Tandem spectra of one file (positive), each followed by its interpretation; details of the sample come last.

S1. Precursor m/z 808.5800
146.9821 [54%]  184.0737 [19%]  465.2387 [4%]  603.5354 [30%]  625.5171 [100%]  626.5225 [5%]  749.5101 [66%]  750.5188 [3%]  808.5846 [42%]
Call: The ion is C44H84NNaO8P+. RT 21.1 min.
Peaks:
146.9821 C2H5NaO4P+
749.5101 C41H75NaO8P+ (C3H9N lost)
808.5846 precursor

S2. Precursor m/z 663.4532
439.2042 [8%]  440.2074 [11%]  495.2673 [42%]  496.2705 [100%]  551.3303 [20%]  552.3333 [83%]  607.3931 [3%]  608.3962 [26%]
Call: Likely Tris(2,4-di-tert-butylphenyl)phosphate, CC(C)(C)c1ccc(OP(=O)(Oc2ccc(C(C)(C)C)cc2C(C)(C)C)Oc2ccc(C(C)(C)C)cc2C(C)(C)C)c(C(C)(C)C)c1 (C42H63O4P, [M+H]+). RT 21.1 min.

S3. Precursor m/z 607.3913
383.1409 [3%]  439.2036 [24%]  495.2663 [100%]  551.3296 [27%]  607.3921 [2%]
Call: Ion C38H56O4P+, likely [M+H]+ of C38H55O4P; structure open. RT 21.1 min.
Ranked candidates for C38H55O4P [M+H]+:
CC(C)(C)c1ccc(OP(=O)(Oc2ccc(C(C)(C)C)cc2C(C)(C)C)Oc2ccc(C(C)(C)C)cc2C(C)(C)C)cc1 (in silico) (16%)
(2-tert-butylphenyl) bis(2,4-ditert-butylphenyl) phosphate, CC(C)(C)c1ccc(OP(=O)(Oc2ccccc2C(C)(C)C)Oc2ccc(C(C)(C)C)cc2C(C)(C)C)c(C(C)(C)C)c1 (4%)
something else (80%)
Peaks:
439.2036 C26H32O4P+
495.2663 C30H40O4P+
551.3296 C34H48O4P+ (C4H8 lost)
607.3921 precursor

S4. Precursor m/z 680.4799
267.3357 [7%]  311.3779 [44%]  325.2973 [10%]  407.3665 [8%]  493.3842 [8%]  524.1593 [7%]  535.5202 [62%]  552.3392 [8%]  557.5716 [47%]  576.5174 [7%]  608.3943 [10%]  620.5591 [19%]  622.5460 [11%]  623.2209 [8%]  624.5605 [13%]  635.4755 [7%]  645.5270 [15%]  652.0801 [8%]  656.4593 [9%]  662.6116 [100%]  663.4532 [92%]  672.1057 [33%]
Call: Tentative composition C42H67NO4P+. Another ion of the same compound would help confirm this. RT 21.2 min.

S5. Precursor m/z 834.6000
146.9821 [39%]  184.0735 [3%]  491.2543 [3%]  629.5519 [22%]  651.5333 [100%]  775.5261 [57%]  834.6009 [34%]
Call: Tentative composition C46H86NNaO8P+. Likely class: Glycerophospholipids. RT 21.5 min.
Peaks:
146.9821 C2H5NaO4P+
629.5519 C41H73O4+
775.5261 C43H77NaO8P+ (C3H9N lost)
834.6009 precursor

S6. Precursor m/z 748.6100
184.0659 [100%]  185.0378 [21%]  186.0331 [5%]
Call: Tentative composition C42H85NO7P+. The selected precursor is its M+2 isotope peak. RT 21.6 min.

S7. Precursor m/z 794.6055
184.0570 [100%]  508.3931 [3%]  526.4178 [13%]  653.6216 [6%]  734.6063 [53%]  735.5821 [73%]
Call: Tentative composition C46H85NO7P+. A better scan would help confirm this. RT 21.6 min.

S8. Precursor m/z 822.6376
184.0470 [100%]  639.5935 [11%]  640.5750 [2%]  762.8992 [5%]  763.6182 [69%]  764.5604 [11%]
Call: Tentative composition C48H89NO7P+. A better scan would help confirm this. RT 21.7 min.

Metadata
Sample origin: Homo sapiens
MS platform: LTQ Velos ETD
Method: LC-MS/MS lipidomics, positive mode
Material: blood plasma
Data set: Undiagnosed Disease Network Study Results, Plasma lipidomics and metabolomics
